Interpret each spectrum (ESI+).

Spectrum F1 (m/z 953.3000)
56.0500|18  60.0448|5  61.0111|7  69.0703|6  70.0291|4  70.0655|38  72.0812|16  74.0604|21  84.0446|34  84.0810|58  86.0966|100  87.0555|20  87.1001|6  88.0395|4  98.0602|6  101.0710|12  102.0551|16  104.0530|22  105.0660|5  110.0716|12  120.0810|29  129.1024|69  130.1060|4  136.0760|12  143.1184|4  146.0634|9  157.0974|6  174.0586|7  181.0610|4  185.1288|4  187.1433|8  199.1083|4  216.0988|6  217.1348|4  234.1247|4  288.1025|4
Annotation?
Low-mass fragments fit 157.0974 C7H13N2O2+, 136.0760 C8H10NO+, 120.0810 C8H10N+, 110.0716 C5H8N3+, 105.0660 C3H9N2O2+, 102.0551 C4H8NO2+, 101.0710 C4H9N2O+, 98.0602 C5H8NO+, 87.0555 C3H7N2O+, 86.0966 C5H12N+, 84.0810 C5H10N+, 84.0446 C4H6NO+, 74.0604 C3H8NO+, 72.0812 C4H10N+, 70.0655 C4H8N+, 69.0703 C5H9+, 60.0448 C2H6NO+, 56.0500 C3H6N+. Retention time: 258 s.

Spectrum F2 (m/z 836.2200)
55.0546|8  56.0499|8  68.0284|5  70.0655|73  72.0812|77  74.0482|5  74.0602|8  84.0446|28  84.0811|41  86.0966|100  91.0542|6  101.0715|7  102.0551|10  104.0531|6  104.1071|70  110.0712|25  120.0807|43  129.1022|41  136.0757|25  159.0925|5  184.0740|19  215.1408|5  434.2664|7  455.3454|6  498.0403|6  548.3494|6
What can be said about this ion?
Low-mass fragments fit 159.0925 C10H11N2+, 136.0757 C8H10NO+, 120.0807 C8H10N+, 110.0712 C5H8N3+, 104.1071 C5H14NO+, 102.0551 C4H8NO2+, 101.0715 C4H9N2O+, 91.0542 C7H7+, 86.0966 C5H12N+, 84.0811 C5H10N+, 84.0446 C4H6NO+, 74.0602 C3H8NO+, 72.0812 C4H10N+, 70.0655 C4H8N+, 56.0499 C3H6N+, 55.0546 C4H7+. Retention time: 352 s.

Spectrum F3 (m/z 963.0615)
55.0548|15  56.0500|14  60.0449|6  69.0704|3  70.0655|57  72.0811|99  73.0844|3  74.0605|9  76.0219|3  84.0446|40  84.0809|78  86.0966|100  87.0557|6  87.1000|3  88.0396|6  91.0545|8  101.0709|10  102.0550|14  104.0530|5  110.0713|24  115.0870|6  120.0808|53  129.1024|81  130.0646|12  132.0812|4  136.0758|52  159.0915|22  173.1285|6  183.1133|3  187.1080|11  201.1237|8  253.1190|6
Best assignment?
Low-mass fragments fit 159.0915 C10H11N2+, 136.0758 C8H10NO+, 130.0646 C9H8N+, 120.0808 C8H10N+, 115.0870 C5H11N2O+, 110.0713 C5H8N3+, 102.0550 C4H8NO2+, 101.0709 C4H9N2O+, 91.0545 C7H7+, 88.0396 C3H6NO2+, 87.0557 C3H7N2O+, 86.0966 C5H12N+, 84.0809 C5H10N+, 84.0446 C4H6NO+, 74.0605 C3H8NO+, 72.0811 C4H10N+, 70.0655 C4H8N+, 60.0449 C2H6NO+, 56.0500 C3H6N+, 55.0548 C4H7+. Retention time: 272 s.

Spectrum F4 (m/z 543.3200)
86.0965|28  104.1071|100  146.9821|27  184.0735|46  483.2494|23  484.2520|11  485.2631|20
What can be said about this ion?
Low-mass fragments fit 104.1071 C5H14NO+, 86.0965 C5H12N+. Retention time: 440 s.

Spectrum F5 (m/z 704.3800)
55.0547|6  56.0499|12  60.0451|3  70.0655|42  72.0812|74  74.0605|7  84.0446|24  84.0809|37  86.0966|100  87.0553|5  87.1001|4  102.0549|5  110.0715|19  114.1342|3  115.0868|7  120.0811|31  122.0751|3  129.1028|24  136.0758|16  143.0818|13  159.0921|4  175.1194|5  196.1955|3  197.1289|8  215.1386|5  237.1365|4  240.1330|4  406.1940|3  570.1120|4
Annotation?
Low-mass fragments fit 143.0818 C6H11N2O2+, 136.0758 C8H10NO+, 120.0811 C8H10N+, 115.0868 C5H11N2O+, 110.0715 C5H8N3+, 102.0549 C4H8NO2+, 86.0966 C5H12N+, 84.0809 C5H10N+, 84.0446 C4H6NO+, 74.0605 C3H8NO+, 72.0812 C4H10N+, 70.0655 C4H8N+, 56.0499 C3H6N+, 55.0547 C4H7+. Retention time: 307 s.

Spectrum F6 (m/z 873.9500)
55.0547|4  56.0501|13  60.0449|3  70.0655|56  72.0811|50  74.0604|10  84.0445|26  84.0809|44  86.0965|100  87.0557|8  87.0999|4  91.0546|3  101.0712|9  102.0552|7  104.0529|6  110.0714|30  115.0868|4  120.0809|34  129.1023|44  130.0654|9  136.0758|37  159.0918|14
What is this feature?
Low-mass fragments fit 159.0918 C10H11N2+, 136.0758 C8H10NO+, 130.0654 C9H8N+, 120.0809 C8H10N+, 110.0714 C5H8N3+, 102.0552 C4H8NO2+, 101.0712 C4H9N2O+, 87.0557 C3H7N2O+, 86.0965 C5H12N+, 84.0809 C5H10N+, 84.0445 C4H6NO+, 74.0604 C3H8NO+, 72.0811 C4H10N+, 70.0655 C4H8N+, 56.0501 C3H6N+. Retention time: 278 s.

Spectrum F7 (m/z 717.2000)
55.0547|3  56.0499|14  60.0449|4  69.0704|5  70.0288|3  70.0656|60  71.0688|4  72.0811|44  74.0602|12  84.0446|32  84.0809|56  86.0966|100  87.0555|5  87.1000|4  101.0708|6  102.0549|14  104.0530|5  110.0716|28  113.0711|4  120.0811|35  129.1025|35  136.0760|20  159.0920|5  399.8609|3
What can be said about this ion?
Low-mass fragments fit 136.0760 C8H10NO+, 120.0811 C8H10N+, 110.0716 C5H8N3+, 102.0549 C4H8NO2+, 101.0708 C4H9N2O+, 86.0966 C5H12N+, 84.0809 C5H10N+, 84.0446 C4H6NO+, 74.0602 C3H8NO+, 72.0811 C4H10N+, 70.0656 C4H8N+, 69.0704 C5H9+, 56.0499 C3H6N+. Retention time: 268 s.

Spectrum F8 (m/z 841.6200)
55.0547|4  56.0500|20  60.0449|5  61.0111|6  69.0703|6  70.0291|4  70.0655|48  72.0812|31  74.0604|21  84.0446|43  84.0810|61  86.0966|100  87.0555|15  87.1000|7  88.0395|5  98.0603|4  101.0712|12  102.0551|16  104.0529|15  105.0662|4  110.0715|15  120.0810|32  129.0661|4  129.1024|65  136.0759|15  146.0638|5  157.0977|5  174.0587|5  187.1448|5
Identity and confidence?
Low-mass fragments fit 136.0759 C8H10NO+, 120.0810 C8H10N+, 110.0715 C5H8N3+, 102.0551 C4H8NO2+, 101.0712 C4H9N2O+, 88.0395 C3H6NO2+, 87.0555 C3H7N2O+, 86.0966 C5H12N+, 84.0810 C5H10N+, 84.0446 C4H6NO+, 74.0604 C3H8NO+, 72.0812 C4H10N+, 70.0655 C4H8N+, 69.0703 C5H9+, 56.0500 C3H6N+. Retention time: 264 s.

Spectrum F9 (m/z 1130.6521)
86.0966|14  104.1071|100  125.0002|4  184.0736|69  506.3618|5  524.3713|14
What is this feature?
Low-mass fragments fit 104.1071 C5H14NO+, 86.0966 C5H12N+. Retention time: 408 s.

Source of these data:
Organism: Mus musculus
Acquired on: Q Exactive
Extract: methanol-water (1:1)
Material: duodenum
Method: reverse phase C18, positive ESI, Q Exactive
Title: ABX 3D Mouse Plates 1-16
